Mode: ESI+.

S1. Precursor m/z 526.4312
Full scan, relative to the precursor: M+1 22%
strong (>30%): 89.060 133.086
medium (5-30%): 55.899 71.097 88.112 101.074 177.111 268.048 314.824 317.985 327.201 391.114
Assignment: C27H60NO8+; most likely C27H56O8 as [M+NH4]+. No structure assigned. Likely class: Organooxygen compounds. Estimated probability 0.84. Observed at 14.9 min. Energy setting: 30.
Fragment ions: 327.201: C14H31O8+
Possible structures for C27H56O8 [M+NH4]+ (probability): CCCCCCCCCCCCCOCCOCCOCCOCCOCCOCCOCCO (26%); CCCCCCCCCCCC(C)OCCOCCOCCOCCOCCOCCOCCO (in silico) (6%); something else (68%)

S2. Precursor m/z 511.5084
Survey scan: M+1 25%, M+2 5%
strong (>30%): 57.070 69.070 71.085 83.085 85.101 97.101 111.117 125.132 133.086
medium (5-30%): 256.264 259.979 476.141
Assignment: C33H67O3+; most likely C33H66O3 as [M+H]+. No structure assigned. Estimated probability 0.76. Observed at 14.8 min. Energy setting: 30.
Fragment ions: 57.070: C4H9+; 69.070: C5H9+; 71.085: C5H11+; 83.085: C6H11+; 85.101: C6H13+; 97.101: C7H13+; 111.117: C8H15+; 125.132: C9H17+

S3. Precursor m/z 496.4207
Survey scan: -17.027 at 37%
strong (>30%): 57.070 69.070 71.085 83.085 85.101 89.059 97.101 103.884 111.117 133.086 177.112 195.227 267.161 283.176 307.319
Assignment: C26H58NO7+; most likely C26H54O7 as [M+NH4]+. No structure assigned. Estimated probability 0.74. Observed at 14.9 min. Energy setting: 30.
Fragment ions: 57.070: C4H9+; 69.070: C5H9+; 71.085: C5H11+; 83.085: C6H11+; 85.101: C6H13+; 97.101: C7H13+; 111.117: C8H15+
Possible structures for C26H54O7 [M+NH4]+ (probability): 3,6,9,12,15,18-Hexaoxadotriacontan-1-ol, CCCCCCCCCCCCCCOCCOCCOCCOCCOCCOCCO (46%); something else (54%)

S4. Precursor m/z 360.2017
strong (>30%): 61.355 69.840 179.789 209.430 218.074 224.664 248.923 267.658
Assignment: Tentative composition C17H30NO7+. This ion alone may not settle the call. Some main peaks are unassigned, so the spectrum may be mixed. The spectrum may be mixed. Observed at 14.8 min. Energy setting: 30.

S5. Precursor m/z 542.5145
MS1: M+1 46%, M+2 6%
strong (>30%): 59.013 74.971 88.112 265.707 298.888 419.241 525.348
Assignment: Tentative composition C33H68NO4+. A better scan would help confirm this. Some main peaks are unassigned, so the spectrum may be mixed. Observed at 14.9 min. Energy setting: 30.

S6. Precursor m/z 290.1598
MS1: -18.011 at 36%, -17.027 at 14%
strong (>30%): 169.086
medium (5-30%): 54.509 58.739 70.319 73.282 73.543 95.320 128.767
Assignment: Composition C13H24NO6+; not identified further. A better scan would help confirm this. Some main peaks are unassigned, so the spectrum may be mixed. Observed at 14.9 min. Energy setting: 30.

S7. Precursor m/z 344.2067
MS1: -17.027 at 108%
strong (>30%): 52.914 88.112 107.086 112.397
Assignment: Tentative composition C17H30NO6+. This ion alone may not settle the call. Estimated probability 0.71. Observed at 14.8 min. Energy setting: 30.
Fragment ions: 88.112: C5H14N+; 107.086: C8H11+

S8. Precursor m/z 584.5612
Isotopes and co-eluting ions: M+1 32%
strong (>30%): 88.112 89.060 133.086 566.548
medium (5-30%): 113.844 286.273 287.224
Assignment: C36H74NO4+; most likely C36H73NO4 as [M+H]+. No structure assigned. Estimated probability 0.88. Observed at 14.9 min. Energy setting: 30.
Fragment ions: 88.112: C5H14N+; 286.273: C17H36NO2+; 566.548: C36H72NO3+ (H2O lost)

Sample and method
Sample origin: Caenorhabditis elegans
Acquired on: Thermo Orbitrap ID-X Tribrid
Method: positive mode lipidomics, C18
Material: whole worms (day 1 adults)
Time: day 1 adult
Genotype: wild type
Medium: NGM plates with OP50, 51 mM NaCl
Sample metadata: sample source: C.Elegans tissue
Study: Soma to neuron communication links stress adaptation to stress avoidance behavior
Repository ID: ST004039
